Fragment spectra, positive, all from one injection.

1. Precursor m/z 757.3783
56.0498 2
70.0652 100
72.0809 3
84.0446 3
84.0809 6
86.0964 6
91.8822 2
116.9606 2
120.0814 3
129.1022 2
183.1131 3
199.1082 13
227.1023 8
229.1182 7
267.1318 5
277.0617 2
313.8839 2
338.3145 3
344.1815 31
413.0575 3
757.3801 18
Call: Low-mass fragments fit 86.0964 C5H12N+, 84.0809 C5H10N+, 70.0652 C4H8N+. Often a marker: 70.0652 (proline immonium); isomers are possible. Elutes at 5.5 min.

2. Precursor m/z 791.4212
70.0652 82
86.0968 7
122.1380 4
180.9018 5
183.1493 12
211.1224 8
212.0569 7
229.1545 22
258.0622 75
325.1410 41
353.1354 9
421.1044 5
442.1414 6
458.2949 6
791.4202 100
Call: Low-mass fragments fit 86.0968 C5H12N+, 70.0652 C4H8N+. Often a marker: 70.0652 (proline immonium); isomers are possible. Elutes at 5.8 min.

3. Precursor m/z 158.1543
56.0498 45 C3H6N+
57.0702 6 C4H9+
69.0700 18 C5H9+ (C4H11NO lost)
70.0653 9 C4H8N+ (C5H12O lost)
71.0494 5 C4H7O+ (C5H13N lost)
74.0238 6
75.9354 25
81.0700 7 C6H9+ (C3H11NO lost)
85.0648 6 C5H9O+ (C4H11N lost)
86.0965 46 C5H12N+ (C4H8O lost)
93.9461 10
95.0858 7 C7H11+ (C2H9NO lost)
97.0077 8
102.0551 25
102.0915 6 C5H12NO+ (C4H8 lost)
106.9921 4
111.9567 5
112.0759 5
112.1122 100 C7H14N+ (C2H6O lost)
113.0599 6
116.9616 16
125.0026 23
130.0653 7
130.1228 6 C7H16NO+ (C2H4 lost)
134.9724 27
140.1437 6 C9H18N+ (H2O lost)
152.9838 5
158.1540 22 precursor
Call: C9H20NO+; most likely C9H19NO as [M+H]+. No structure assigned. Confidence 0.85. Elutes at 5.8 min.

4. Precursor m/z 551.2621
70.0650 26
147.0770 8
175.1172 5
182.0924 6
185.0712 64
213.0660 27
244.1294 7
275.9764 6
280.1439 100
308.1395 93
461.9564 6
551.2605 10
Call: Low-mass fragments fit 147.0770 C5H11N2O3+, 70.0650 C4H8N+. Often a marker: 70.0650 (proline immonium); isomers are possible. Elutes at 6.0 min.

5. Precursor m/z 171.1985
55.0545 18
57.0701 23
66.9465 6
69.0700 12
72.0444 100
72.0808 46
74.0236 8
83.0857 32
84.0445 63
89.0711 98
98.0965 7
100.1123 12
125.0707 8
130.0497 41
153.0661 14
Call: Low-mass fragments fit 100.1123 C6H14N+. Elutes at 6.7 min.

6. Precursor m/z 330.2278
56.0498 63 C3H6N+
57.0701 16 C4H9+
67.0543 2
69.0700 4
71.0130 2
71.0856 19 C5H11+
74.0601 62 C3H8NO+
77.9953 2
81.0701 10 C6H9+
84.0445 4
85.1014 7 C6H13+
88.0393 15 C3H6NO2+
95.0855 14 C7H11+
98.0602 19 C5H8NO+
102.0550 88 C4H8NO2+
116.0703 12 C5H10NO2+
134.0813 19 C5H12NO3+
155.1430 9 C10H19O+
158.0806 14 C7H12NO3+
173.8946 2
197.1535 61 C12H21O2+
240.1953 7 C14H26NO2+ (C3H6O3 lost)
252.1947 5
269.2673 7
270.2059 9 C15H28NO3+ (C2H4O2 lost)
298.2010 53 C16H28NO4+ (CH4O lost)
312.2168 100 C17H30NO4+ (H2O lost)
330.2267 5 precursor
Call: Tentatively methyl (2S)-4-hydroxy-2-(3-oxododecanoylamino)butanoate, CCCCCCCCCC(=O)CC(=O)NC(CCO)C(=O)OC (C17H31NO5, [M+H]+). Confidence 0.59. Elutes at 6.7 min.
Candidates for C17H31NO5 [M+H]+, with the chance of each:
  methyl (2S)-4-hydroxy-2-(3-oxododecanoylamino)butanoate, CCCCCCCCCC(=O)CC(=O)NC(CCO)C(=O)OC, p=59%
  4-hydroxy-2-(3-oxotridecanoylamino)butanoic acid, CCCCCCCCCCC(=O)CC(=O)NC(CCO)C(=O)O, p=7%
  not listed, p=34%

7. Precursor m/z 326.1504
69.0700 11 C5H9+
72.0808 29 C4H10N+
73.0839 8
115.9644 6
116.9719 19
167.0612 18 C11H7N2+
185.0712 100 C11H9N2O+
210.8860 6
213.0658 40 C12H9N2O2+
228.8944 9
233.9000 21
238.8796 11
243.8850 7
251.9109 7
261.8952 44
279.9056 22
280.1443 96 C17H18N3O+ (CH2O2 lost)
309.2986 26
326.1502 90 precursor
Call: C18H20N3O3+; most likely C18H19N3O3 as [M+H]+. No structure assigned. This scan alone may not settle the call. Confidence 0.91. Elutes at 6.8 min.
Candidates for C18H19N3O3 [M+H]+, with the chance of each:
  CCC(C)C(NC(=O)c1cc2c(cn1)[nH]c1ccccc12)C(=O)O, p=25%
  CC(C)CC(NC(=O)c1cc2c(cn1)[nH]c1ccccc12)C(=O)O, p=4%
  CCC(C)C(NC(=O)c1nccc2c1[nH]c1ccccc12)C(=O)O (in silico), p=3%
  not listed, p=68%

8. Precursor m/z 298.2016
55.0543 4 C4H7+
56.0498 25 C3H6N+
57.0702 16 C4H9+
67.0544 5 C5H7+
69.0701 7 C5H9+
71.0856 15 C5H11+
74.0234 5 C2H4NO2+
74.0601 27 C3H8NO+
81.0701 10 C6H9+
85.1011 11 C6H13+
86.0965 17 C5H12N+
95.0855 7 C7H11+
98.0600 11 C5H8NO+
102.0550 100 C4H8NO2+
121.8664 4
155.1435 15 C10H19O+
164.1432 4 C11H18N+
166.1590 17 C11H20N+
178.1598 9 C12H20N+
187.9131 5
197.1538 59 C12H21O2+
220.2058 63 C15H26N+ (CH2O4 lost)
221.1897 16 C15H25O+ (CH3NO3 lost)
233.9010 7
238.2163 64
262.2168 7
280.2275 17
298.2015 23 precursor
Call: Best ion formula, uncertain: C16H28NO4+. This spectrum alone may not be enough to confirm it. Confidence 0.75. Elutes at 6.8 min.

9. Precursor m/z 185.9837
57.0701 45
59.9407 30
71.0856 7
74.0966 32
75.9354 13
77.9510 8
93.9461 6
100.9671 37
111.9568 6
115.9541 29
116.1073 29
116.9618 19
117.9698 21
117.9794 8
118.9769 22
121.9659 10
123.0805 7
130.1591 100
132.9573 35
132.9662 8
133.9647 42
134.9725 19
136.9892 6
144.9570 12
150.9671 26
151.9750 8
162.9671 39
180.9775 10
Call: Likely inorganic or metal-containing ion. Confidence 0.80. Elutes at 6.8 min.

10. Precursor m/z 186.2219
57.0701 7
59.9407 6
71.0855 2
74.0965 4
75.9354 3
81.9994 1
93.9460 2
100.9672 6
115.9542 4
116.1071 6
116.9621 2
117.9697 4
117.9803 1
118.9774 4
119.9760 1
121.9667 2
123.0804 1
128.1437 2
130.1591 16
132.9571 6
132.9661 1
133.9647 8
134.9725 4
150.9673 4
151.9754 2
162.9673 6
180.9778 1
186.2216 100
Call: Ion formula C12H28N+; adduct and structure open. Elutes at 6.9 min.

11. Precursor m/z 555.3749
57.0701 8 C4H9+
67.0547 2
71.0856 11 C5H11+
81.0699 5 C6H9+
89.0595 10 C4H9O2+
133.0860 3
185.1536 100 C11H21O2+
230.2749 2
317.2337 3
369.1521 2
467.1242 2
555.3726 21 precursor
Call: Tentatively CCCCCCCCC(=O)OCCOCCOCCOCCOCCOCCOCCOCCOCCO (C27H54O11, [M+H]+). Confidence 0.50. Elutes at 7.0 min.
Candidates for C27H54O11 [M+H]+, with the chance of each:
  CCCCCCCCC(=O)OCCOCCOCCOCCOCCOCCOCCOCCOCCO, p=50%
  not listed, p=50%

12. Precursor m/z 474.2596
57.0574 2
69.0700 6 C5H9+
81.0700 5 C6H9+
83.0856 3 C6H11+
120.9662 10
148.1130 3 C10H14N+
158.0117 3
193.0872 3
195.0029 7 C3H9NaO6P+
214.9457 3
221.8934 3
307.8144 3
311.2570 17
413.2044 8
431.2161 17 C19H37NaO7P+ (C2H5N lost)
461.6785 4
474.2592 100 precursor
Call: A weak lead: LPE 16:1, C21H42NO7P, [M+Na]+. Confidence 0.51. Elutes at 7.1 min.

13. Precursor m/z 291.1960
58.9511 4
136.0159 5
233.1542 14 C15H21O2+ (C3H6O lost)
249.1845 100 C16H25O2+ (C2H2O lost)
291.1949 53 precursor
Call: C18H27O3+; most likely C18H26O3 as [M+H]+. No structure assigned. Confidence 0.70. Elutes at 7.2 min.

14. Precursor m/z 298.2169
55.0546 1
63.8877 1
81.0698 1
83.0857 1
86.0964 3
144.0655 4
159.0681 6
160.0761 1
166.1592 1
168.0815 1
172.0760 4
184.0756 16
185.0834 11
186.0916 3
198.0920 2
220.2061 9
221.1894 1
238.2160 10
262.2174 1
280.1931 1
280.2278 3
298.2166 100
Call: Tentative formulas, best first: C20H28NO+ (score 0.83, explains 87%). Top candidate: [M+H]+ of C20H27NO. If C20H28NO+: peaks explained: 221.1894 C15H25O+, 198.0920 C13H12NO+, 186.0916 C12H12NO+, 184.0756 C12H10NO+, 172.0760 C11H10NO+, 168.0815 C12H10N+, 166.1592 C11H20N+, 160.0761 C10H10NO+, 86.0964 C5H12N+, 83.0857 C6H11+, 81.0698 C6H9+, 55.0546 C4H7+. Elutes at 7.2 min.

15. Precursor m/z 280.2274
71.0493 7 C4H7O+
150.0266 7
156.9263 7
166.1591 19 C11H20N+
166.8681 8
198.9163 8
220.2047 43
238.2163 100 C15H28NO+ (C2H2O lost)
280.2261 34 precursor
Call: Best ion formula, uncertain: C17H30NO2+. This spectrum alone may not be enough to confirm it. Confidence 0.80. Elutes at 7.3 min.

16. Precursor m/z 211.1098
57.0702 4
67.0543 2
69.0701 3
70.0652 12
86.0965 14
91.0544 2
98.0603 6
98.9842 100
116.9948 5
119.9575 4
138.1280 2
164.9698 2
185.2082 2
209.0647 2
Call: Low-mass fragments fit 98.0603 C5H8NO+, 86.0965 C5H12N+, 70.0652 C4H8N+. Elutes at 7.4 min.

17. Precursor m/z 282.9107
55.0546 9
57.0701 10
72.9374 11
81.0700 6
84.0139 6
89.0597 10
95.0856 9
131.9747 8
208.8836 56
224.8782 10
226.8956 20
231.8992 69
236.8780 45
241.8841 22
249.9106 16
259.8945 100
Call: Likely inorganic or metal-containing ion. Confidence 0.80. Elutes at 7.4 min.

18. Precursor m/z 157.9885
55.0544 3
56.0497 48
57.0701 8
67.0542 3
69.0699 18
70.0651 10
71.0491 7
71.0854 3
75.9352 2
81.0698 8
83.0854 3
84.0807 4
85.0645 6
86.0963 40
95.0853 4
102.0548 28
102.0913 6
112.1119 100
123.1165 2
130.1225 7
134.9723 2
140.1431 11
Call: No annotation. Elutes at 7.9 min.

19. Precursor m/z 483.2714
55.0544 10 C4H7+
57.0338 6 C3H5O+
57.0700 14 C4H9+
67.0543 12 C5H7+
69.0698 24 C5H9+
69.9564 4
71.0855 6 C5H11+
79.0539 4
81.0698 10 C6H9+
83.0854 16 C6H11+
95.0854 11 C7H11+
97.1012 6 C7H13+
98.9841 14 H4O4P+
107.0856 6 C8H11+
109.1009 6 C8H13+
121.1014 5 C9H13+
155.0103 11 C3H8O5P+
208.1780 4
227.2002 58 C14H27O2+
228.2036 74
288.2542 4
311.2573 100 C19H35O3+
407.9864 4
447.2485 25
465.2592 10
466.3441 29
Call: C22H44O9P+; most likely C22H43O9P as [M+H]+. No structure assigned. Confidence 0.94. Elutes at 8.0 min.

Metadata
Sample origin: Pseudomonas aeruginosa
MS platform: Q Exactive
Strain: isolate VVP6
Health: cystic fibrosis clinical isolate
Material: culture
Extract: methanol
Medium: Lysogeny Broth (LB)
Data set: P aeruginosa specialized metabolome
